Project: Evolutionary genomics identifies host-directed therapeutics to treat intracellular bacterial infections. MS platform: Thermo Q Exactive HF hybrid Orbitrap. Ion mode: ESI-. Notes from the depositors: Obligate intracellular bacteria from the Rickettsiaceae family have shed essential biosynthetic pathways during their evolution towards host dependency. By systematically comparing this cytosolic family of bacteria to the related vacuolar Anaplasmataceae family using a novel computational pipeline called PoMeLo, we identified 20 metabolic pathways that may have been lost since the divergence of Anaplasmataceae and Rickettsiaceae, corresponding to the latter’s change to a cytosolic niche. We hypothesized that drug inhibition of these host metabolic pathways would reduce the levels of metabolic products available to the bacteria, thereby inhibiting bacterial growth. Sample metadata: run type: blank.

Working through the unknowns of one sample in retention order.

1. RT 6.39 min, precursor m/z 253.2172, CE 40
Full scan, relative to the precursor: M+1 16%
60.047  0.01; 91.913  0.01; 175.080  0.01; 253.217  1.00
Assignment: Ion formula probably C16H29O2-.

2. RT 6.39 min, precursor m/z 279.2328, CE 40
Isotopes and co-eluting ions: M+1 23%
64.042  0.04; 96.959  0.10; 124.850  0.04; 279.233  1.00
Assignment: Ion formula probably C18H31O2-.

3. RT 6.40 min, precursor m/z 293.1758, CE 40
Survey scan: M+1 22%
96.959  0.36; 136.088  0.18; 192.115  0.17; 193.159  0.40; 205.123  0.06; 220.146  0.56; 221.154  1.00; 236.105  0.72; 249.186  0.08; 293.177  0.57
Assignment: Tentative formulas, best first: C17H25O4- (score 0.91, explains 52%). Under C17H25O4-: main product ions: 249.186 C16H25O2-, 221.154 C14H21O2-, 205.123 C13H17O2-, 193.159 C13H21O-. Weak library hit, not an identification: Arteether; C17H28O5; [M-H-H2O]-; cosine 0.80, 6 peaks.

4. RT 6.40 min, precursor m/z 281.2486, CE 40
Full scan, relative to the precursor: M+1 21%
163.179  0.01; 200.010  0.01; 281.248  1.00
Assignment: Ion formula probably C18H33O2-. A better scan would help confirm this.

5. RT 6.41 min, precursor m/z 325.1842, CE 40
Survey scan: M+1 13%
61.987  0.05; 86.021  0.03; 148.082  0.03; 150.917  0.02; 183.011  0.38 = C8H7O3S- (C10H22 lost); 184.019  0.03; 301.797  0.03; 325.185  1.00 = precursor
Assignment: Composition C18H29O3S-; not identified further. Likely class: Benzene and substituted derivatives. A better scan would help confirm this. Estimated probability 0.92.

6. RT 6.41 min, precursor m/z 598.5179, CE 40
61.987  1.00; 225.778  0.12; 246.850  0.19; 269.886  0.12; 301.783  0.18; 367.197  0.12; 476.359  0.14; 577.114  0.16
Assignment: Reads as inorganic or metal-containing ion. Estimated probability 0.65.

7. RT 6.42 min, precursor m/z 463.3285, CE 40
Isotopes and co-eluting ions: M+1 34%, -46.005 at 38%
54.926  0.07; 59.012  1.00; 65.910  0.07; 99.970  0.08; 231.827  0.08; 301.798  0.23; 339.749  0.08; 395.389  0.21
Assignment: Ion formula probably C24H47O8-. A better scan would help confirm this.

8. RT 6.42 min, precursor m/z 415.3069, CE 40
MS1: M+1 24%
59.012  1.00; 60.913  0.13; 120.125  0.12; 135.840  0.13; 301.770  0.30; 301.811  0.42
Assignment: Ion formula probably C23H43O6-. A better scan would help confirm this. Some main peaks are unassigned, so the spectrum may be mixed.

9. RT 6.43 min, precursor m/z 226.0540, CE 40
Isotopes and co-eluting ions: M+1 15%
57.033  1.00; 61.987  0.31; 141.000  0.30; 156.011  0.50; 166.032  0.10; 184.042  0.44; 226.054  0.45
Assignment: Composition C10H12NO3S-; not identified further. A better scan would help confirm this.

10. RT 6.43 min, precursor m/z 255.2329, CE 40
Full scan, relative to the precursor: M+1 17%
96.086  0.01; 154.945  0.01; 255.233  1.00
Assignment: Ion formula probably C16H31O2-. A better scan would help confirm this.

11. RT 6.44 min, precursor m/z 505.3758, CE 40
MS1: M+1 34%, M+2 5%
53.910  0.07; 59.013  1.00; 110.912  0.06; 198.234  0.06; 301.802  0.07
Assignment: Tentative formulas, best first: C28H49N4O4- (score 0.10, explains 50%). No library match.

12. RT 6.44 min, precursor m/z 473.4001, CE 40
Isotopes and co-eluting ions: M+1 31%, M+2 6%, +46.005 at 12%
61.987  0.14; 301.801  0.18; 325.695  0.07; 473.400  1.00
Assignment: Ion formula probably C31H53O3-.

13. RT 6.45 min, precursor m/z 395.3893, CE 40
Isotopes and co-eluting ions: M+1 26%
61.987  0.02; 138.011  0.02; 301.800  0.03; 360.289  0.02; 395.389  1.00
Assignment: Ion formula probably C26H51O2-. A better scan would help confirm this.

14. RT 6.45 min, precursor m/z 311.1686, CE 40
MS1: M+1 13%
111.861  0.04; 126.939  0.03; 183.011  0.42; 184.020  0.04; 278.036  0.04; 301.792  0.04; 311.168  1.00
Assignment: Ion formula probably C17H27O3S-. A better scan would help confirm this.

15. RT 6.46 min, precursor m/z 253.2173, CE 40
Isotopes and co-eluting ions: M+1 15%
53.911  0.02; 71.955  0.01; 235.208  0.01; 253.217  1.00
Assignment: C16H29O2-; most likely C16H30O2 as [M-H]-. No structure assigned.

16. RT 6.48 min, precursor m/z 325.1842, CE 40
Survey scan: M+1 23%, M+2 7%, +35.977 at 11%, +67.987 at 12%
51.038  0.03; 61.987  0.05; 100.856  0.04; 116.155  0.04; 153.095  0.03; 165.985  0.04; 183.012  0.41 = C8H7O3S- (C10H22 lost); 301.783  0.07; 325.184  1.00 = precursor
Assignment: Ion formula probably C18H29O3S-. Estimated probability 0.78.

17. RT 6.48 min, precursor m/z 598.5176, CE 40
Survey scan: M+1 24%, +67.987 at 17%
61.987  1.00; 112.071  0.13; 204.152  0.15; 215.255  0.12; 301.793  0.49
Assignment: Reads as inorganic or metal-containing ion. Estimated probability 0.65.

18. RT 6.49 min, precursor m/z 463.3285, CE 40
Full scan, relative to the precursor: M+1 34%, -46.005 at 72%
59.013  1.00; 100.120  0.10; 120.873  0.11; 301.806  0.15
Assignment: Ion formula probably C24H47O8-. A better scan would help confirm this.

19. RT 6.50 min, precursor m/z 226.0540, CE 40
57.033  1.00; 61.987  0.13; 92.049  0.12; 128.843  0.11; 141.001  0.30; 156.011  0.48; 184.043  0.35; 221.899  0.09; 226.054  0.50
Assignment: Composition C10H12NO3S-; not identified further.

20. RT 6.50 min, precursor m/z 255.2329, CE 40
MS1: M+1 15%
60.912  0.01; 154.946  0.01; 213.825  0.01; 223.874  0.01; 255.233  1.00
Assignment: Ion formula probably C16H31O2-.

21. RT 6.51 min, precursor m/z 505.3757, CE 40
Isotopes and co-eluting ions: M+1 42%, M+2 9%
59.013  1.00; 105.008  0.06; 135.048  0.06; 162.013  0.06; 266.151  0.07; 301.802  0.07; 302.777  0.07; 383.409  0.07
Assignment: Tentative formulas, best first: C28H49N4O4- (score 0.10, explains 45%). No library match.

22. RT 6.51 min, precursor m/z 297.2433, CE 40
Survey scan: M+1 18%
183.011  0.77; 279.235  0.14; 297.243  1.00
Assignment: Ion formula probably C18H33O3-. A better scan would help confirm this.

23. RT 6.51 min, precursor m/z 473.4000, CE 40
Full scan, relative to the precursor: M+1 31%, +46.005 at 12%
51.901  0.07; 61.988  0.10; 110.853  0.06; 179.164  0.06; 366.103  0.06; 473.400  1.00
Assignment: Ion formula probably C31H53O3-. A better scan would help confirm this.

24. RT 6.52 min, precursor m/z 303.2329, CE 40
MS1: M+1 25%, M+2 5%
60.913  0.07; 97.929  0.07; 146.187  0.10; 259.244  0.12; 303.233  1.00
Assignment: C20H31O2-; most likely C20H32O2 as [M-H]-. No structure assigned.

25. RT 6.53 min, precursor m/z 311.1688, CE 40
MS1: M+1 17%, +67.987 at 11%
61.987  0.04; 85.957  0.04; 183.011  0.48 = C8H7O3S- (C9H20 lost); 239.035  0.03; 301.781  0.08; 311.169  1.00 = precursor
Assignment: Ion formula probably C17H27O3S-. Estimated probability 0.64.
Possible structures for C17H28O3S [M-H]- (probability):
C11-LAS, CCCCCCC(CCCC)c1ccc(S(=O)(=O)O)cc1: 0.25
4-undecan-3-ylbenzenesulfonic acid, CCCCCCCCC(CC)c1ccc(S(=O)(=O)O)cc1: 0.08
4-undecylbenzenesulfonic acid, CCCCCCCCCCCc1ccc(S(=O)(=O)O)cc1: 0.03
other: 0.64

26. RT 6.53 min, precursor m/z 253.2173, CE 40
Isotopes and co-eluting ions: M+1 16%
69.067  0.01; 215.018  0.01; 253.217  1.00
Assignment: Ion formula probably C16H29O2-. A better scan would help confirm this.

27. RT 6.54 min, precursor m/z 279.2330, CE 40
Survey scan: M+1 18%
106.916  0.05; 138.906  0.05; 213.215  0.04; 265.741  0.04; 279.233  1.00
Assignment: Ion formula probably C18H31O2-.

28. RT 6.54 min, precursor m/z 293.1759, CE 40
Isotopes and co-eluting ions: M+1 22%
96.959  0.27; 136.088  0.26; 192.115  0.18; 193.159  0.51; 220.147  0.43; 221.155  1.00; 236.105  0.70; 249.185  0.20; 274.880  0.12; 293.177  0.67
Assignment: Mass differences fit CO2 to 249.185. Formula: undetermined. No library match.

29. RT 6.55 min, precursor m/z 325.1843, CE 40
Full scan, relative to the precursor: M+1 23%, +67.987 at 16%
51.990  0.04; 61.987  0.06; 111.887  0.04; 129.935  0.04; 151.072  0.04; 183.011  0.38 = C8H7O3S- (C10H22 lost); 206.883  0.05; 216.010  0.04; 301.797  0.06; 325.185  1.00 = precursor
Assignment: Ion formula probably C18H29O3S-. A better scan would help confirm this. Estimated probability 0.77.

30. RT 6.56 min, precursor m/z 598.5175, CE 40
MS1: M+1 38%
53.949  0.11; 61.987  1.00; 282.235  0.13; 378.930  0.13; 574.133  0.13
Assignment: Reads as inorganic or metal-containing ion. Estimated probability 0.65.
